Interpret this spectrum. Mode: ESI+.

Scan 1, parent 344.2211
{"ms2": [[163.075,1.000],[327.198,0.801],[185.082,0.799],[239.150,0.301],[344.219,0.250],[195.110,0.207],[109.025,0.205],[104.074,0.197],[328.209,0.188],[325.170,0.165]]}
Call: Best ion formula, uncertain: C21H30NO3+. RT = 2.2 min

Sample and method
Organism or sample type: Homo sapiens
MS platform: maXis
Preparation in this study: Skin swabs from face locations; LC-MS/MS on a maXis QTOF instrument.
Time: day 1, 8 hours after first use
Material: facial skin swab
Treatment: Colgate facial cleanser
Dataset: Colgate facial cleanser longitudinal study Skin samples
